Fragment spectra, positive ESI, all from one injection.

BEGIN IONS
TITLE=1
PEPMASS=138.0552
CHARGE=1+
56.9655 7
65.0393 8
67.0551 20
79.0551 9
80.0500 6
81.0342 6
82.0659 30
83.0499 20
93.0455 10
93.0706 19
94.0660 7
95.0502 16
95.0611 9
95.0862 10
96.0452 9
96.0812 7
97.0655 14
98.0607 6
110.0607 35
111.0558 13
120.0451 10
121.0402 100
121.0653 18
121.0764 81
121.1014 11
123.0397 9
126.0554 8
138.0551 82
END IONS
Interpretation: Mass differences fit H2O to 120.0451, CO to 110.0607, HNCO to 95.0502. Fragments with one fitting formula: 110.0607 C6H8NO+, 98.0607 C5H8NO+, 96.0452 C5H6NO+, 94.0660 C6H8N+, 93.0455 C5H5N2+, 83.0499 C5H7O+, 82.0659 C5H8N+, 81.0342 C5H5O+, 80.0500 C5H6N+, 79.0551 C6H7+, 65.0393 C5H5+. Formula: undetermined. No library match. Observed at 12.1 min.

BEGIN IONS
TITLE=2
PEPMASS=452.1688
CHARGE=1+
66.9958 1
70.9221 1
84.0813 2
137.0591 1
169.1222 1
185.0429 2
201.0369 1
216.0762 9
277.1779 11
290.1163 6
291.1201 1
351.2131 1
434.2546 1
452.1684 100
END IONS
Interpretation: Ion C23H27NNaO7+, likely [M+Na]+ of C23H27NO7; structure open. Class: Organooxygen compounds. This ion alone may not settle the call. Observed at 12.2 min.
Peak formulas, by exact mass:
  84.0813 C5H10N+
  169.1222 C10H17O2+
  185.0429 C6H10NaO5+
  216.0762 C11H13NaO3+•
  290.1163 C17H17NNaO2+
  452.1684 precursor

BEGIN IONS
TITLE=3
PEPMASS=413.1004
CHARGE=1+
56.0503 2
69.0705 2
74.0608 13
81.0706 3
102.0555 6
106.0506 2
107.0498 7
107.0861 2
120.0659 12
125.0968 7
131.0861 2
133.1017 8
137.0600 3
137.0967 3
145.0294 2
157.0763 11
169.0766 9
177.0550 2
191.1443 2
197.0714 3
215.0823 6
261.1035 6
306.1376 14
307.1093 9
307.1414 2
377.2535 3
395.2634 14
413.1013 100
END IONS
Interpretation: Fragments with one fitting formula: 137.0967 C9H13O+, 133.1017 C10H13+, 131.0861 C10H11+, 125.0968 C8H13O+, 120.0659 C4H10NO3+, 107.0861 C8H11+, 107.0498 C7H7O+, 106.0506 C3H8NO3+, 102.0555 C4H8NO2+, 81.0706 C6H9+, 74.0608 C3H8NO+, 69.0705 C5H9+. Formula: undetermined. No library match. Observed at 12.2 min.

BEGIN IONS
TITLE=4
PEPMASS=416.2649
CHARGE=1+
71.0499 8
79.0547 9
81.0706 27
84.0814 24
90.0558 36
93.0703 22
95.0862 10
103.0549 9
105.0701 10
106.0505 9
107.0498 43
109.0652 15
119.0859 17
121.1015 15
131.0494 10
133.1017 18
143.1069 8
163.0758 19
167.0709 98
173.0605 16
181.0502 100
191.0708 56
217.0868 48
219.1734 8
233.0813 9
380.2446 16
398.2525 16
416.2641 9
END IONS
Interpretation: Ion C21H38NO7+, likely [M+H]+ of C21H37NO7; structure open. Observed at 12.2 min.
Peak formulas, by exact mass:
  71.0499 C4H7O+
  79.0547 C6H7+
  81.0706 C6H9+
  84.0814 C5H10N+
  90.0558 C3H8NO2+
  93.0703 C7H9+
  95.0862 C7H11+
  103.0549 C8H7+
  105.0701 C8H9+
  106.0505 C3H8NO3+
  107.0498 C7H7O+
  109.0652 C7H9O+
  119.0859 C9H11+
  121.1015 C9H13+
  131.0494 C9H7O+
  133.1017 C10H13+
  143.1069 C8H15O2+
  163.0758 C10H11O2+
  167.0709 C9H11O3+
  173.0605 C11H9O2+
  181.0502 C9H9O4+
  191.0708 C11H11O3+
  217.0868 C13H13O3+
  380.2446 C21H34NO5+ loss of 2 H2O
  416.2641 precursor

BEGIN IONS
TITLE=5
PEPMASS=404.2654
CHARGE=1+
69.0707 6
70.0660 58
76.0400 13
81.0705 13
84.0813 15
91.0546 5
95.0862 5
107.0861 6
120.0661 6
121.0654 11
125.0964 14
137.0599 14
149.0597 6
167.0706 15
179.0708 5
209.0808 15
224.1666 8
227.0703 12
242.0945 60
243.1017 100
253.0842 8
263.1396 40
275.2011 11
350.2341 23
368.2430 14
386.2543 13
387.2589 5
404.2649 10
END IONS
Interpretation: Ion C20H38NO7+, likely [M+H]+ of C20H37NO7; structure open. Observed at 12.2 min.

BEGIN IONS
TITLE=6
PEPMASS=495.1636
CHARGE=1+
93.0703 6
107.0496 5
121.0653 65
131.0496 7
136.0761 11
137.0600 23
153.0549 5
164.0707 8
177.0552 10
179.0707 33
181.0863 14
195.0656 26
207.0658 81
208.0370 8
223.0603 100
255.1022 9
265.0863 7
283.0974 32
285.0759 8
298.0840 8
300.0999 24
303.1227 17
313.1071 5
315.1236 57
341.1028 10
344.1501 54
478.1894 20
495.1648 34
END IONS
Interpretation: Fragments with one fitting formula: 136.0761 C8H10NO+, 121.0653 C8H9O+, 107.0496 C7H7O+, 93.0703 C7H9+. Formula: undetermined. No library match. Observed at 12.2 min.

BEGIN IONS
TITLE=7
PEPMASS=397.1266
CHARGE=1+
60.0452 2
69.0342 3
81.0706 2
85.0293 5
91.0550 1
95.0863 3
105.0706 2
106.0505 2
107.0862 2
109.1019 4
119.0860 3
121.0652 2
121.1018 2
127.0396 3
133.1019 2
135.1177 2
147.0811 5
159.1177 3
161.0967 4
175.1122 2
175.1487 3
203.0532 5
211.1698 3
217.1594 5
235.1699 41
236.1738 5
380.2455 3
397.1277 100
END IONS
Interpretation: Composition C20H22NaO7+; not identified further. This ion alone may not settle the call. Observed at 12.2 min.

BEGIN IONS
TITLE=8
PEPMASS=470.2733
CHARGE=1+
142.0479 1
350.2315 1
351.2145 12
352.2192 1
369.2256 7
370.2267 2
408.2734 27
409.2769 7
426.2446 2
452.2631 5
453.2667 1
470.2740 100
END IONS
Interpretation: Ion C22H41NNaO8+, likely [M+Na]+ of C22H41NO8; structure open. Observed at 12.2 min.
Peak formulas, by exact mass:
  369.2256 C18H34NaO6+
  408.2734 C21H39NNaO5+ loss of CH2O3
  452.2631 C22H39NNaO7+ loss of H2O
  470.2740 precursor
Structure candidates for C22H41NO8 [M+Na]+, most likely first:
  CC(O)C(NC(=O)CCCCCCCCCCCOC1OC(C)C(O)CC1O)C(=O)O (in silico) (6%)
  CC(CCCCCCCCCC(=O)NC(C(=O)O)C(C)O)OC1OC(C)C(O)CC1O (in silico) (5%)
  something else (89%)

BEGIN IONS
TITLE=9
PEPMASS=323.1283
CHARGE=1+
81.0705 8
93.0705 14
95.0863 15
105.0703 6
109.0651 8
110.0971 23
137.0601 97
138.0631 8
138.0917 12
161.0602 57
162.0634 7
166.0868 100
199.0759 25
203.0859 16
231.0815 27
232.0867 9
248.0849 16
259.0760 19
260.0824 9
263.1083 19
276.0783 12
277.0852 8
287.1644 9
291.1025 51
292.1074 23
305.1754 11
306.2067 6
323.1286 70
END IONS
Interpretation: Ion formula probably C20H19O4+. Observed at 12.2 min.
Peak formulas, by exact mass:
  81.0705 C6H9+
  93.0705 C7H9+
  95.0863 C7H11+
  105.0703 C8H9+
  109.0651 C7H9O+
  137.0601 C8H9O2+
  161.0602 C10H9O2+
  199.0759 C13H11O2+
  203.0859 C16H11+
  231.0815 C17H11O+ loss of C3H8O3
  248.0849 C17H12O2+•
  259.0760 C18H11O2+ loss of C2H8O2
  263.1083 C18H15O2+ loss of C2H4O2
  291.1025 C19H15O3+ loss of CH4O
  323.1286 precursor

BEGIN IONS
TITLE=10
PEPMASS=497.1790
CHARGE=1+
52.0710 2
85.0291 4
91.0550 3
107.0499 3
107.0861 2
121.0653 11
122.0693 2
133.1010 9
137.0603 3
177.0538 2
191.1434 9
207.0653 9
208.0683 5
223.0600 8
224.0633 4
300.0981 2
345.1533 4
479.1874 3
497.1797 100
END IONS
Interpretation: Fragments with one fitting formula: 137.0603 C8H9O2+, 121.0653 C8H9O+, 107.0861 C8H11+, 107.0499 C7H7O+, 91.0550 C7H7+, 85.0291 C4H5O2+. Commonly read as 91.0550 (benzyl or tropylium), though other structures fit. Formula: undetermined. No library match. Observed at 12.2 min.

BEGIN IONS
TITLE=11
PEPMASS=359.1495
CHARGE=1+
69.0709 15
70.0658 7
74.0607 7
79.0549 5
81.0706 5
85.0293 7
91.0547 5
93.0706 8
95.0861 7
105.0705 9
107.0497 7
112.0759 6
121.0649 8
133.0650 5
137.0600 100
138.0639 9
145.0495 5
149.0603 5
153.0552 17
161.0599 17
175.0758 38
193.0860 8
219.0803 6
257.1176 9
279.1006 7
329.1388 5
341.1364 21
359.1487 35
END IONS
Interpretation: Ion C20H23O6+, likely [M+H]+ of C20H22O6; structure open. Observed at 12.2 min.
Peak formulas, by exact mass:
  69.0709 C5H9+
  79.0549 C6H7+
  81.0706 C6H9+
  85.0293 C4H5O2+
  91.0547 C7H7+
  93.0706 C7H9+
  95.0861 C7H11+
  105.0705 C8H9+
  107.0497 C7H7O+
  121.0649 C8H9O+
  133.0650 C9H9O+
  137.0600 C8H9O2+
  145.0495 C6H9O4+
  149.0603 C9H9O2+
  153.0552 C8H9O3+
  161.0599 C10H9O2+
  175.0758 C11H11O2+
  193.0860 C11H13O3+
  257.1176 C16H17O3+
  359.1487 precursor
Structure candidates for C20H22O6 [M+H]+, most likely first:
  Dehydrodiconiferyl alcohol, COc1cc(C2Oc3c(OC)cc(C=CCO)cc3C2CO)ccc1O (6%)
  COc1ccc(C2OCC3C(c4ccc(OC)c(O)c4)OCC23)cc1O (5%)
  pinoresinol, COc1cc(C2OCC3C(c4ccc(O)c(OC)c4)OCC23)ccc1O (4%)
  something else (85%)

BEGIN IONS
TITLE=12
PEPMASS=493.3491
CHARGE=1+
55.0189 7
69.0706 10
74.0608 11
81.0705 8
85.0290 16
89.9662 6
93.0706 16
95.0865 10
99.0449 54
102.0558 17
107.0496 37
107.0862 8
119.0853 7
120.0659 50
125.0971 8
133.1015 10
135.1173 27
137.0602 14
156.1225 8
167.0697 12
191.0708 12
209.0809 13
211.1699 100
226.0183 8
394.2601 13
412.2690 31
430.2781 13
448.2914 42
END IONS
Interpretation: Fragments with one fitting formula: 135.1173 C10H15+, 133.1015 C10H13+, 125.0971 C8H13O+, 120.0659 C4H10NO3+, 107.0862 C8H11+, 107.0496 C7H7O+, 102.0558 C4H8NO2+, 99.0449 C5H7O2+, 93.0706 C7H9+, 85.0290 C4H5O2+, 81.0705 C6H9+, 74.0608 C3H8NO+, 69.0706 C5H9+. Candidate ion formulas, none certain: C24H49N2O8+ 0.19. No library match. Observed at 12.2 min.

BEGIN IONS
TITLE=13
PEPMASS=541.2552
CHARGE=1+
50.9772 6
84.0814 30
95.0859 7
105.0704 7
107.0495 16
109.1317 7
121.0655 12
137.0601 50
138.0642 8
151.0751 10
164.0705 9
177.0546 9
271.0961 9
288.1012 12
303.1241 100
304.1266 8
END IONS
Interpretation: Fragments with one fitting formula: 121.0655 C8H9O+, 107.0495 C7H7O+, 105.0704 C8H9+, 95.0859 C7H11+, 84.0814 C5H10N+. Commonly read as 84.0814 (lysine or pipecolate immonium), though other structures fit. Formula: undetermined. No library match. Observed at 12.2 min.

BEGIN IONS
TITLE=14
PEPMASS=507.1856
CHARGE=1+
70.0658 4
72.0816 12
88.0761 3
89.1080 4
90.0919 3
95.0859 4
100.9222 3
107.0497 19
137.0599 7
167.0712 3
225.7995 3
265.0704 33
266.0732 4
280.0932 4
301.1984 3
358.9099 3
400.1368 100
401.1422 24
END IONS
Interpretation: Fragments with one fitting formula: 107.0497 C7H7O+, 72.0816 C4H10N+. Formula: undetermined. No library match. Observed at 12.2 min.

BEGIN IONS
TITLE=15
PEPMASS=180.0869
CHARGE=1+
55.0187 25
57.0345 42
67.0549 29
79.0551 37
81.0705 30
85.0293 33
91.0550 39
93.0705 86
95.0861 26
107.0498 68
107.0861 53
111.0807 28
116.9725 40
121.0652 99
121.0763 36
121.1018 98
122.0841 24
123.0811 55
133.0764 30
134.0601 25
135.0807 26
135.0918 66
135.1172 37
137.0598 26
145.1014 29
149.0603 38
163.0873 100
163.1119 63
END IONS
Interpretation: Composition C6H14NO5+; not identified further. This ion alone may not settle the call. Some main peaks are unassigned, so the spectrum may be mixed. Observed at 12.2 min.

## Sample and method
Sample origin: Cyrtopodium glutiniferum
Acquired on: Q Exactive Plus
Preparation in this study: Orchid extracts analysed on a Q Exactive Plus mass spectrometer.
Study design: Extracts of the orchid Cyrtopodium glutiniferum from the Brazilian Atlantic Forest were profiled by LC-MS for bioprospecting of potentially therapeutic compounds. Runs come from two sample groups, each with three samples injected in triplicate.
Title: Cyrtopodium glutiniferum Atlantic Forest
